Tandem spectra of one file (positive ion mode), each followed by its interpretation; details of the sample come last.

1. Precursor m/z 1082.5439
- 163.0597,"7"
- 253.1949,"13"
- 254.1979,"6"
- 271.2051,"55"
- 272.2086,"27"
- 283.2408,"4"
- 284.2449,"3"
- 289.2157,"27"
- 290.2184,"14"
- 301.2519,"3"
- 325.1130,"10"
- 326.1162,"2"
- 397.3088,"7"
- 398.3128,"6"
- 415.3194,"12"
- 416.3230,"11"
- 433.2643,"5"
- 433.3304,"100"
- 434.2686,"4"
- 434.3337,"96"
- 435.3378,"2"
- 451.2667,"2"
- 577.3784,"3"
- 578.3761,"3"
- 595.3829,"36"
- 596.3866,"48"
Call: Ion formula C50H84NO24+; adduct and structure open. A better scan would help confirm this. Eluted at 403 s.

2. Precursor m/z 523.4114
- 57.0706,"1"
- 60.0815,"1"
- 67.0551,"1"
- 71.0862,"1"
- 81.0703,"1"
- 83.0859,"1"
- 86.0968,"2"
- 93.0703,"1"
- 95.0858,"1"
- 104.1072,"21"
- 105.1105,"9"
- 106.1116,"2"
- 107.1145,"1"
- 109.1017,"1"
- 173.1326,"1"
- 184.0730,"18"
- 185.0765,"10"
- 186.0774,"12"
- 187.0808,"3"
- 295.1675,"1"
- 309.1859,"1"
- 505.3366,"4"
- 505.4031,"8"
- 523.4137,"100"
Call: Precursor loses H2O to 505.4031. Low-mass fragments fit 104.1072 C5H14NO+, 93.0703 C7H9+, 86.0968 C5H12N+. Eluted at 472 s.

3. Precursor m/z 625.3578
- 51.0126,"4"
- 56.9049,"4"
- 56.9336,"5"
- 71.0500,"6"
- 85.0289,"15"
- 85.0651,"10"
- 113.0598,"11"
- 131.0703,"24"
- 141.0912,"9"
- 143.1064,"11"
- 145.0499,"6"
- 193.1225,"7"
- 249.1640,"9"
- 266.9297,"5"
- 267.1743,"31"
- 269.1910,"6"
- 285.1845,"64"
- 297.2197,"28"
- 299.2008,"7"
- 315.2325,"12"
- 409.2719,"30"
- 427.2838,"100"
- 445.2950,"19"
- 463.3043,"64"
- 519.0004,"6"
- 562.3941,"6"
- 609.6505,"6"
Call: Ion C33H53O11+, likely [M+H]+ of C33H52O11; structure open. Likely class: Steroids and steroid derivatives. (p = 0.76). Eluted at 333 s.
Annotated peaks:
71.0500: C4H7O+
85.0289: C4H5O2+
85.0651: C5H9O+
113.0598: C6H9O2+
131.0703: C6H11O3+
141.0912: C8H13O2+
143.1064: C8H15O2+
145.0499: C6H9O4+
193.1225: C12H17O2+
249.1640: C19H21+
267.1743: C19H23O+
269.1910: C19H25O+
285.1845: C19H25O2+
299.2008: C20H27O2+
315.2325: C21H31O2+
427.2838: C27H39O4+
445.2950: C27H41O5+
463.3043: C27H43O6+

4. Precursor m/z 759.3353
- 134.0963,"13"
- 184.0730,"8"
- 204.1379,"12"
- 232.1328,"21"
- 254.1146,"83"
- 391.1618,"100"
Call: Best ion formula, uncertain: C39H47N6O10+. (p = 0.68). Eluted at 453 s.
Annotated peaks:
134.0963: C9H12N+
204.1379: C13H18NO+
232.1328: C14H18NO2+
254.1146: C11H16N3O4+

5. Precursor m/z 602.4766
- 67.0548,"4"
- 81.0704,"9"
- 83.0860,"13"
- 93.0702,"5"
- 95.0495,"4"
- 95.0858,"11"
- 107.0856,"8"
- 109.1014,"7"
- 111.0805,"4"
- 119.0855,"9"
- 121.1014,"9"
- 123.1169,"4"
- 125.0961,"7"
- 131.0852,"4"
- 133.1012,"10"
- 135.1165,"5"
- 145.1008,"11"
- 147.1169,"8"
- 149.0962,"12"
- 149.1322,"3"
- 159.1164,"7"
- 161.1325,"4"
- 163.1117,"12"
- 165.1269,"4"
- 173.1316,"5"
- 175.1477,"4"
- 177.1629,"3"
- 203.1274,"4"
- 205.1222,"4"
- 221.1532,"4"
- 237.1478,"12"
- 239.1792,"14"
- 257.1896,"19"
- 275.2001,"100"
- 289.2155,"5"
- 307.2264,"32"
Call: Best ion formula, uncertain: C37H64NO5+. (p = 0.56). Eluted at 456 s.
Annotated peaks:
81.0704: C6H9+
83.0860: C6H11+
93.0702: C7H9+
95.0858: C7H11+
107.0856: C8H11+
109.1014: C8H13+
119.0855: C9H11+
121.1014: C9H13+
125.0961: C8H13O+
133.1012: C10H13+
135.1165: C10H15+
145.1008: C11H13+
147.1169: C11H15+
149.0962: C10H13O+
159.1164: C12H15+
163.1117: C11H15O+
237.1478: C14H21O3+
239.1792: C18H23+
257.1896: C18H25O+
275.2001: C18H27O2+
289.2155: C19H29O2+
307.2264: C19H31O3+

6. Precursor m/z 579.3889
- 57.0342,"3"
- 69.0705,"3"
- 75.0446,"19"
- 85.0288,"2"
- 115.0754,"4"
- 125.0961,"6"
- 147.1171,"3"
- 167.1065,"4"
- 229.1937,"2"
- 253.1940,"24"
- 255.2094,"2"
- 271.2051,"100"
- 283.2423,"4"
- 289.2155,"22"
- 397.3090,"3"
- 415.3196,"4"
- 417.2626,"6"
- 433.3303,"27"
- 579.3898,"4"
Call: Tentatively CC1CCC2(OC1)OC1CC3C4CC(OC5OC(C)C(O)C(O)C5O)C5CC(O)CCC5(C)C4CCC3(C)C1C2C or a related isomer (C33H54O8, [M+H]+). Likely class: Steroids and steroid derivatives. (p = 0.50). Eluted at 426 s.
Annotated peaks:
75.0446: C3H7O2+
115.0754: C6H11O2+
125.0961: C8H13O+
253.1940: C19H25+
271.2051: C19H27O+
283.2423: C21H31+
289.2155: C19H29O2+
417.2626: C25H37O5+
433.3303: C27H45O4+
579.3898: C33H55O8+ (precursor)

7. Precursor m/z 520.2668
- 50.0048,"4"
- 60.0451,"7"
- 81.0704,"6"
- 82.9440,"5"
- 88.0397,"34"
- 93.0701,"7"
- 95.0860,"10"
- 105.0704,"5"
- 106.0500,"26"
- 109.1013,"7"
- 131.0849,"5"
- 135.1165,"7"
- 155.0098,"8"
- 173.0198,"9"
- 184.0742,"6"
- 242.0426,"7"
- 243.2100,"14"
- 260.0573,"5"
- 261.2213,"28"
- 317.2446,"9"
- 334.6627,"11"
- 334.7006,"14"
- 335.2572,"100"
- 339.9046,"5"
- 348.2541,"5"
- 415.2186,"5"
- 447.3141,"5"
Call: Tentatively the lipid LPS 18:3 (C24H42NO9P, [M+H]+). (p = 0.62). Eluted at 424 s.
Annotated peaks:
60.0451: C2H6NO+
81.0704: C6H9+
88.0397: C3H6NO2+
93.0701: C7H9+
95.0860: C7H11+
105.0704: C8H9+
106.0500: C3H8NO3+
109.1013: C8H13+
131.0849: C10H11+
135.1165: C10H15+
155.0098: C3H8O5P+
184.0742: C5H15NO4P+
242.0426: C6H13NO7P+
243.2100: C18H27+
261.2213: C18H29O+
335.2572: C21H35O3+
348.2541: C21H34NO3+

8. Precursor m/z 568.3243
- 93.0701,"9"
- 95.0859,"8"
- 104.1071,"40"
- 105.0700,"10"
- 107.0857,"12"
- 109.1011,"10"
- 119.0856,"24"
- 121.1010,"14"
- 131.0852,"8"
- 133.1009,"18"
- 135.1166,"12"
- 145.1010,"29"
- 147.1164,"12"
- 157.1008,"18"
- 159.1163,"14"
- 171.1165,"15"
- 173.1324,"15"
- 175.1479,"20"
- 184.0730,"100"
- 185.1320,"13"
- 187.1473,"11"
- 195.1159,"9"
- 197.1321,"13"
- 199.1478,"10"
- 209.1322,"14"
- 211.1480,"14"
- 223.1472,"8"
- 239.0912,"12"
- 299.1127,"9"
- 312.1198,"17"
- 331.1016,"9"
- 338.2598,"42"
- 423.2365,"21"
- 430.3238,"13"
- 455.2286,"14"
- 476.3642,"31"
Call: Low-mass fragments fit 173.1324 C13H17+, 171.1165 C13H15+, 159.1163 C12H15+, 157.1008 C12H13+, 147.1164 C11H15+, 145.1010 C11H13+, 135.1166 C10H15+, 133.1009 C10H13+, 131.0852 C10H11+, 121.1010 C9H13+, 119.0856 C9H11+, 109.1011 C8H13+, 107.0857 C8H11+, 105.0700 C8H9+, 104.1071 C5H14NO+, 95.0859 C7H11+, 93.0701 C7H9+. Formula candidates: C26H51NO10P+ 0.41; C31H47NNaO7+ 0.13; C33H46NO7+ 0.08. Eluted at 450 s.

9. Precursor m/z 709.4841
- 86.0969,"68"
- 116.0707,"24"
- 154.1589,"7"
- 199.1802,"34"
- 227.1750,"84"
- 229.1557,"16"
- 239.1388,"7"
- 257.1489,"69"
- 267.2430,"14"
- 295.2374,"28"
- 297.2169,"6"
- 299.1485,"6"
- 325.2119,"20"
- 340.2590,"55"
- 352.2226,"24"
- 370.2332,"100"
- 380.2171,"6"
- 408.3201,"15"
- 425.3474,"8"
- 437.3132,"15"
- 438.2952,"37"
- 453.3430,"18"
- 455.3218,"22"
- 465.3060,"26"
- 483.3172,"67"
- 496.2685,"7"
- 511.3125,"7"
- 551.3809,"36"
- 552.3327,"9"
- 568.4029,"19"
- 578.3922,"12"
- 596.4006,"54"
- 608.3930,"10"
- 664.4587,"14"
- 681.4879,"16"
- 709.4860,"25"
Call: Precursor loses CO to 681.4879. Low-mass fragments fit 154.1589 C10H20N+, 116.0707 C5H10NO2+, 86.0969 C5H12N+. Eluted at 455 s.

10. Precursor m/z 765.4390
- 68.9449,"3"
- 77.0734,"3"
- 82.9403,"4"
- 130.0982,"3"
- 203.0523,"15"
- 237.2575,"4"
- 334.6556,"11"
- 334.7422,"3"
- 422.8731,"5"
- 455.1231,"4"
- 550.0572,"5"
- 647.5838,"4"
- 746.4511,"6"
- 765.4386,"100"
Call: Best ion formula, uncertain: C41H65O13+. A better scan would help confirm this. Eluted at 300 s.

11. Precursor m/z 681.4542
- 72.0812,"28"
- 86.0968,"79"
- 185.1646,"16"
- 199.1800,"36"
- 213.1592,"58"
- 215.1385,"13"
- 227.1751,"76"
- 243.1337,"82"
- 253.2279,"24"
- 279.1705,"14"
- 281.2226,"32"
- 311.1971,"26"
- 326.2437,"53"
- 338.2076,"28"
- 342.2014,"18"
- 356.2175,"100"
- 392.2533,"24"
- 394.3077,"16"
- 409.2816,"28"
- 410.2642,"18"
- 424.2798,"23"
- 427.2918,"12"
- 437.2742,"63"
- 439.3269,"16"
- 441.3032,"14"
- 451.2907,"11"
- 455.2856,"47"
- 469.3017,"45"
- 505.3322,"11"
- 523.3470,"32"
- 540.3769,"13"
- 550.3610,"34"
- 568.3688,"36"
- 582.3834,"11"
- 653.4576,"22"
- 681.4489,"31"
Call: Best ion formula, uncertain: C34H61N6O8+. (p = 0.82). Eluted at 446 s.
Candidates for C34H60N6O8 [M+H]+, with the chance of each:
CCC(C)C1NC(=O)C(C(C)CC)NC(=O)C(C(C)C)N(C)C(=O)C(CCC(=O)O)NC(=O)C(CC(C)C)NC(=O)C(C(C)C)NC1=O (in silico): 8%
CCC(C)C1NC(=O)C(C(C)CC)NC(=O)C(C(C)C)N(C)C(=O)C(C(C)CC)NC(=O)C(CCC(=O)O)NC(=O)C(C(C)C)NC1=O (in silico): 7%
not listed: 85%
Annotated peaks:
72.0812: C4H10N+
86.0968: C5H12N+
185.1646: C10H21N2O+
199.1800: C11H23N2O+
213.1592: C11H21N2O2+
215.1385: C10H19N2O3+
227.1751: C12H23N2O2+
243.1337: C11H19N2O4+
253.2279: C15H29N2O+
279.1705: C15H23N2O3+
281.2226: C16H29N2O2+
326.2437: C17H32N3O3+
338.2076: C17H28N3O4+
356.2175: C17H30N3O5+
394.3077: C22H40N3O3+
410.2642: C21H36N3O5+
427.2918: C21H39N4O5+
441.3032: C17H41N6O7+
451.2907: C23H39N4O5+
455.2856: C22H39N4O6+
469.3017: C23H41N4O6+
540.3769: C27H50N5O6+
550.3610: C28H48N5O6+
568.3688: C28H50N5O7+
653.4576: C33H61N6O7+
681.4489: C34H61N6O8+ (precursor)

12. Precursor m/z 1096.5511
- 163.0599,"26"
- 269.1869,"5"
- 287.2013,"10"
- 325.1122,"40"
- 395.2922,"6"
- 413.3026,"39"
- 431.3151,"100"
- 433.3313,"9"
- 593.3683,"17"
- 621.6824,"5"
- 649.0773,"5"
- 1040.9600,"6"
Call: Tentatively CC1CCC2(OC1)OC1CC3C4CCC5CC(OC6OC(CO)C(OC7OC(CO)C(O)C(OC8OC(CO)C(O)C(O)C8O)C7OC7OC(CO)C(O)C(O)C7O)C(O)C6O)CCC5(C)C4CC(=O)C3(C)C1C2C or a related isomer (C51H82O24, [M+NH4]+). Likely class: Steroids and steroid derivatives. (p = 0.51). Eluted at 408 s.
Candidates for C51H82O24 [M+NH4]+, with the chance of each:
CC1CCC2(OC1)OC1CC3C4CCC5CC(OC6OC(CO)C(OC7OC(CO)C(O)C(OC8OC(CO)C(O)C(O)C8O)C7OC7OC(CO)C(O)C(O)C7O)C(O)C6O)CCC5(C)C4CC(=O)C3(C)C1C2C: 34%
Terrestrosin K, CC1=C(CCC(C)COC2OC(CO)C(O)C(O)C2O)OC2CC3C4CCC5CC(OC6OC(CO)C(OC7OC(CO)C(O)C(O)C7OC7OC(CO)C(O)C(O)C7O)C(O)C6O)CCC5(C)C4CC(=O)C3(C)C12: 3%
not listed: 63%
Annotated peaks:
163.0599: C6H11O5+
287.2013: C19H27O2+
325.1122: C12H21O10+
431.3151: C27H43O4+
433.3313: C27H45O4+

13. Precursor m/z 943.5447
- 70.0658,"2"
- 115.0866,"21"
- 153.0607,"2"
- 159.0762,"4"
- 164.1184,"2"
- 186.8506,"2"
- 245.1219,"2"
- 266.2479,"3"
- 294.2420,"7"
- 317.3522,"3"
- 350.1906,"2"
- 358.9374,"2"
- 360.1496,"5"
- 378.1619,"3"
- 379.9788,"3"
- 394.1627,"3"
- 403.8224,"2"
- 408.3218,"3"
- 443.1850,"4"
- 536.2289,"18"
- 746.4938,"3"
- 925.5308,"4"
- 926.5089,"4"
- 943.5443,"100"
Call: Best ion formula, uncertain: C48H80NO17+. The selected precursor is its M+1 isotope peak. (p = 0.67). Eluted at 359 s.

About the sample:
Species: Allium sativum
MS platform: Orbitrap Fusion
Run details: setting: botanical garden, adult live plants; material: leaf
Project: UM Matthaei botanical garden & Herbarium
